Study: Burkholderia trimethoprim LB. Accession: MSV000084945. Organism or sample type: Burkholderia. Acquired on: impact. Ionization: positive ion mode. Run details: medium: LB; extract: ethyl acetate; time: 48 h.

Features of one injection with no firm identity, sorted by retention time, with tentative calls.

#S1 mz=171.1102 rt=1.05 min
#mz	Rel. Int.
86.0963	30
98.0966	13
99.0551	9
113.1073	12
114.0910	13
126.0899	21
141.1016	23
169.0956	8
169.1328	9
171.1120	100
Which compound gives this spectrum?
Losses from the precursor: CH3NO to 126.0899. Low-mass fragments fit 99.0551 C4H7N2O+, 86.0963 C5H12N+. Often a marker: 86.0963 (leucine or isoleucine immonium); isomers are possible. No formula scored well. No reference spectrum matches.

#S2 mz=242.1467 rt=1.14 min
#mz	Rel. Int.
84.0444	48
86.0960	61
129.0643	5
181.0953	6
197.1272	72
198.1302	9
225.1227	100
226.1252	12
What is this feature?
[M+H]+ of C11H19N3O3; a weak lead is CC(C)CC1NC(=O)C(CCC(N)=O)NC1=O or something close to it. Class: Carboxylic acids and derivatives.
Possible structures for C11H19N3O3 [M+H]+ (probability): 50% CC(C)CC1NC(=O)C(CCC(N)=O)NC1=O; 4% 3-(5-butan-2-yl-3,6-dioxopiperazin-2-yl)propanamide, CCC(C)C1NC(=O)C(CCC(N)=O)NC1=O (in silico); 46% something else
Annotated peaks: 84.0444: C4H6NO+ (C7H14N2O2 lost); 86.0960: C5H12N+ (C6H8N2O3 lost); 129.0643: C5H9N2O2+ (C6H11NO lost); 181.0953: C9H13N2O2+ (C2H7NO lost); 197.1272: C10H17N2O2+ (CH3NO lost); 225.1227: C11H17N2O3+ (NH3 lost)

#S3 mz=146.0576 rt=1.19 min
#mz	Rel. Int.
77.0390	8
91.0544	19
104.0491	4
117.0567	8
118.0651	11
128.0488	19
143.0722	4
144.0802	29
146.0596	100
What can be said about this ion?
Composition C9H8NO+; not identified further.
Annotated peaks: 77.0390: C6H5+ (C3H3NO lost); 91.0544: C7H7+ (C2HNO lost); 104.0491: C7H6N+ (C2H2O lost); 118.0651: C8H8N+ (CO lost); 128.0488: C9H6N+ (H2O lost); 146.0596: C9H8NO+ (precursor)

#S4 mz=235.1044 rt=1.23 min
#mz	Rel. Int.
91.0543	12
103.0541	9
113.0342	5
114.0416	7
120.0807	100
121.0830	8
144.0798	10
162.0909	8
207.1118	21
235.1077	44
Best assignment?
Low-mass fragments fit 120.0807 C8H10N+, 91.0543 C7H7+. Often a marker: 120.0807 (phenylalanine immonium); isomers are possible. No formula scored well. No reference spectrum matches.

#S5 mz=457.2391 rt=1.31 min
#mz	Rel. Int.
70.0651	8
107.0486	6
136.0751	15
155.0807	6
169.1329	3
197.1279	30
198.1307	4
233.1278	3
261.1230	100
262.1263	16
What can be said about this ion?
[M+H]+ of C24H32N4O5; a weak lead is Mabetailiamide, CC(C)C1NC(=O)C2CCCN2C(=O)C(Cc2ccc(O)cc2)NC(=O)C2CCCN2C1=O or something close to it. Class: Carboxylic acids and derivatives.
Possible structures for C24H32N4O5 [M+H]+ (probability): 60% Mabetailiamide, CC(C)C1NC(=O)C2CCCN2C(=O)C(Cc2ccc(O)cc2)NC(=O)C2CCCN2C1=O; 40% something else
Annotated peaks: 70.0651: C4H8N+; 107.0486: C7H7O+; 136.0751: C8H10NO+; 155.0807: C7H11N2O2+; 197.1279: C10H17N2O2+; 261.1230: C14H17N2O3+ (C10H16N2O2 lost)

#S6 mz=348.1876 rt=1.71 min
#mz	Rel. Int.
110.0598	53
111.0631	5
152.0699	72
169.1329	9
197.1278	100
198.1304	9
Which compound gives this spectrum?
C16H27N3NaO4+; most likely C16H27N3O4 as [M+Na]+. No structure assigned. This scan alone may not settle the call.
Possible structures for C16H27N3O4 [M+Na]+ (probability): 14% Ile-Pro-Pro, CCC(C)C(N)C(=O)N1CCCC1C(=O)N1CCCC1C(=O)O; 4% Leu-Pro-Pro, CC(C)CC(N)C(=O)N1CCCC1C(=O)N1CCCC1C(=O)O; 82% something else
Annotated peaks: 110.0598: C6H8NO+; 152.0699: C8H10NO2+ (C8H17N2NaO2 lost); 169.1329: C9H17N2O+ (C7H10NNaO3 lost); 197.1278: C10H17N2O2+ (C6H10NNaO2 lost)

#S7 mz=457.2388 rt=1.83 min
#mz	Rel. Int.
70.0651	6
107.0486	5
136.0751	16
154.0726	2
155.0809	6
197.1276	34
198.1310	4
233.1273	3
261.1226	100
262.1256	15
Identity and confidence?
[M+H]+ of C24H32N4O5; a weak lead is Mabetailiamide, CC(C)C1NC(=O)C2CCCN2C(=O)C(Cc2ccc(O)cc2)NC(=O)C2CCCN2C1=O or something close to it. Class: Carboxylic acids and derivatives.
Possible structures for C24H32N4O5 [M+H]+ (probability): 27% Mabetailiamide, CC(C)C1NC(=O)C2CCCN2C(=O)C(Cc2ccc(O)cc2)NC(=O)C2CCCN2C1=O; 73% something else
Annotated peaks: 70.0651: C4H8N+; 107.0486: C7H7O+; 136.0751: C8H10NO+; 155.0809: C7H11N2O2+; 197.1276: C10H17N2O2+; 261.1226: C14H17N2O3+ (C10H16N2O2 lost)

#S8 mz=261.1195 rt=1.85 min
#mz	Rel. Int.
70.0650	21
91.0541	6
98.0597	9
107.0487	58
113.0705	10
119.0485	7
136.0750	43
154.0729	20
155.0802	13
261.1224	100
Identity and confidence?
Low-mass fragments fit 91.0541 C7H7+, 70.0650 C4H8N+. Often a marker: 70.0650 (proline immonium); isomers are possible. No formula scored well. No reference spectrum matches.

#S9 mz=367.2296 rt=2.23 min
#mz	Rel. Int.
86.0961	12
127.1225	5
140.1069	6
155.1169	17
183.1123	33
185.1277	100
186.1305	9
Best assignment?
Low-mass fragments fit 127.1225 C7H15N2+, 86.0961 C5H12N+. No formula scored well. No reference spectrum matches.

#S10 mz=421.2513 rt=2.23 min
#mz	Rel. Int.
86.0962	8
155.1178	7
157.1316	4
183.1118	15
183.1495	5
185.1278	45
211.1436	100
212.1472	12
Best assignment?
Low-mass fragments fit 86.0962 C5H12N+. Formula candidates: C23H37N2O3S+, score 0.23. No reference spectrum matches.

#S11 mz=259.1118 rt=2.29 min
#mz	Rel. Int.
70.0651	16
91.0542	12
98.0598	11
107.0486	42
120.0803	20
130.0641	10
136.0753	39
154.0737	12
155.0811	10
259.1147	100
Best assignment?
Low-mass fragments fit 91.0542 C7H7+, 70.0651 C4H8N+. Often a marker: 91.0542 (benzyl or tropylium), 70.0651 (proline immonium); isomers are possible. Formula candidates: C11H19N2O3S+, score 0.17. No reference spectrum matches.

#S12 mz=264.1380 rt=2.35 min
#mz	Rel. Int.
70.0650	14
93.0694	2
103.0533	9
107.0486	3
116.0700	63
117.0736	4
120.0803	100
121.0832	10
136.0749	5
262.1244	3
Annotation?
Low-mass fragments fit 116.0700 C5H10NO2+, 70.0650 C4H8N+. Formula candidates: C10H22N3O3S+, score 0.31. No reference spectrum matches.

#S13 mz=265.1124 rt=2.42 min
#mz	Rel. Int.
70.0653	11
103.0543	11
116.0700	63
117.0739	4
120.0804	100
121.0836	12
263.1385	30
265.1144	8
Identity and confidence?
Low-mass fragments fit 103.0543 C8H7+, 70.0653 C4H8N+. Formula candidates: C12H17N4OS+, score 0.11. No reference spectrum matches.

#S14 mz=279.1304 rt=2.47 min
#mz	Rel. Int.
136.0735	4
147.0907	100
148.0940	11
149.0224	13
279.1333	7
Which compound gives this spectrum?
Likely alpha-ribazole, Cc1cc2ncn(C3OC(CO)C(O)C3O)c2cc1C (C14H18N2O4, [M+H]+). Class: Nucleoside and nucleotide analogues.
Possible structures for C14H18N2O4 [M+H]+ (probability): 79% alpha-ribazole, Cc1cc2ncn(C3OC(CO)C(O)C3O)c2cc1C; 21% something else
Annotated peaks: 147.0907: C9H11N2+ (C5H8O4 lost); 149.0224: C8H5O3+ (C6H14N2O lost); 279.1333: C14H19N2O4+ (precursor)

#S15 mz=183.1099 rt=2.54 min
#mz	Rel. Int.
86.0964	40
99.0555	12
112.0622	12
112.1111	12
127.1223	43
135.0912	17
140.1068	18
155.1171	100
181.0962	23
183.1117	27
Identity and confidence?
Low-mass fragments fit 127.1223 C7H15N2+, 112.1111 C7H14N+, 86.0964 C5H12N+. Often a marker: 86.0964 (leucine or isoleucine immonium); isomers are possible. No formula scored well. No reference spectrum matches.

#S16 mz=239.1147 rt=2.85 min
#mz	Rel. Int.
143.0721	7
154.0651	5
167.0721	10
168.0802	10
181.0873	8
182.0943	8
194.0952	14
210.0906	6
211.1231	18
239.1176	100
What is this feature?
C15H15N2O+; most likely C15H14N2O as [M+H]+. No structure assigned.
Annotated peaks: 154.0651: C11H8N+ (C4H7NO lost); 168.0802: C12H10N+ (C3H5NO lost); 194.0952: C14H12N+ (CH3NO lost); 210.0906: C14H12NO+ (CH3N lost); 211.1231: C14H15N2+ (CO lost); 239.1176: C15H15N2O+ (precursor)

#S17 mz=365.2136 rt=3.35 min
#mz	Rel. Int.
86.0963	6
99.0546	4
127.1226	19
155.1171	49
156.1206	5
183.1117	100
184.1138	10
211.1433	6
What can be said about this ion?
Possibly a dimer of the ion at 183.1117. Low-mass fragments fit 127.1226 C7H15N2+, 86.0963 C5H12N+. No formula scored well. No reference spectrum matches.

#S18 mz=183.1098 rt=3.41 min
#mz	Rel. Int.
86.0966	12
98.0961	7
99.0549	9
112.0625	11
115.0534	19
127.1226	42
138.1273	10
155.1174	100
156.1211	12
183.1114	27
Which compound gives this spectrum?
Low-mass fragments fit 127.1226 C7H15N2+, 98.0961 C6H12N+, 86.0966 C5H12N+. No formula scored well. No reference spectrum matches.

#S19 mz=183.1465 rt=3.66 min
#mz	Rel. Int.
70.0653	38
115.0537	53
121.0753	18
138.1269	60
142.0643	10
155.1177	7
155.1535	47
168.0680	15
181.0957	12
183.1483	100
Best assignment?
Low-mass fragments fit 155.1535 C9H19N2+. No formula scored well. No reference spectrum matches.

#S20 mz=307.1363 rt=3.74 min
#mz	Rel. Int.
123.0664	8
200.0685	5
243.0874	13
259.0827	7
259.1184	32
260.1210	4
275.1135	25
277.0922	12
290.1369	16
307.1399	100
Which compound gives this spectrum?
Formula candidates: C13H23O8+, score 0.16. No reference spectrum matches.

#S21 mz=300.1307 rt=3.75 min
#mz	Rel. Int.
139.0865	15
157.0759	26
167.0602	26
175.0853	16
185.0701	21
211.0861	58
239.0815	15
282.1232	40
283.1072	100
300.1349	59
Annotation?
Formula candidates: C14H19N3NaO3+, score 0.20. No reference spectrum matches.

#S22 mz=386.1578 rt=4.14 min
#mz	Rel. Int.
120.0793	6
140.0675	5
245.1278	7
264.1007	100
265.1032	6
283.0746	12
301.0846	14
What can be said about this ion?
Formula candidates: C19H25NNaO6+, score 0.14. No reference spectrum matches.

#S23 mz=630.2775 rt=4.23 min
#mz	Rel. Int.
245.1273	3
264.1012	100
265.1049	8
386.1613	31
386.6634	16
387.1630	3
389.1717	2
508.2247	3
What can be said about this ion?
Ion formula probably C25H45N5NaO10S+. This ion alone may not settle the call.

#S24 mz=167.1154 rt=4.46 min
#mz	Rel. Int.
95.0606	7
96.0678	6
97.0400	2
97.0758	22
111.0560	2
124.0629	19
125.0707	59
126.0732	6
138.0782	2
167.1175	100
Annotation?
Low-mass fragments fit 97.0758 C5H9N2+, 95.0606 C5H7N2+. No formula scored well. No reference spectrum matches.

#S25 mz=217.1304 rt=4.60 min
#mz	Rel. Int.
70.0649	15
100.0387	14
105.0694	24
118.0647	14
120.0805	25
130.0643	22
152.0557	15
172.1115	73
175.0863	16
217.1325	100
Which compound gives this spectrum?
Low-mass fragments fit 120.0805 C8H10N+, 70.0649 C4H8N+. Often a marker: 120.0805 (phenylalanine immonium), 70.0649 (proline immonium); isomers are possible. No formula scored well. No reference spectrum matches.

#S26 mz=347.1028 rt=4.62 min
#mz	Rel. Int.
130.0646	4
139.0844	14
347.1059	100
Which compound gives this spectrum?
Ion formula probably C15H20N2NaO4S+. This ion alone may not settle the call.
Annotated peaks: 130.0646: C9H8N+; 139.0844: C5H12N2NaO+; 347.1059: C15H20N2NaO4S+ (precursor)

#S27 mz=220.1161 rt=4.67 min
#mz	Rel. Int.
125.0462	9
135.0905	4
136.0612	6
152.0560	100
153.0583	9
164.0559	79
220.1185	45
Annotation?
C10H14N5O+; most likely C10H13N5O as [M+H]+. No structure assigned.
Annotated peaks: 125.0462: C4H5N4O+ (C6H9N lost); 136.0612: C5H6N5+ (C5H8O lost); 152.0560: C5H6N5O+ (C5H8 lost); 164.0559: C6H6N5O+ (C4H8 lost); 220.1185: C10H14N5O+ (precursor)

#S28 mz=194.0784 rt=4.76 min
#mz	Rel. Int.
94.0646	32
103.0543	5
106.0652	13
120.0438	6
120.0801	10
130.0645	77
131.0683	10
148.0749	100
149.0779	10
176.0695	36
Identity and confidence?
No formula scored well. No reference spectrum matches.

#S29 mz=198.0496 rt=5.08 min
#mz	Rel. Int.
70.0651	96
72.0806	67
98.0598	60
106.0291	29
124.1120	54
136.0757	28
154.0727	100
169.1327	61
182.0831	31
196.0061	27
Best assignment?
No formula scored well. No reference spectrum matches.

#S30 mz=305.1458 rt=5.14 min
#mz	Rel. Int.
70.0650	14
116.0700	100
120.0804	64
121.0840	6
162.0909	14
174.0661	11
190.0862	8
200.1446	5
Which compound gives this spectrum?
Low-mass fragments fit 116.0700 C5H10NO2+, 70.0650 C4H8N+. Formula candidates: C11H21N4O6+, score 0.13. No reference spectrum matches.
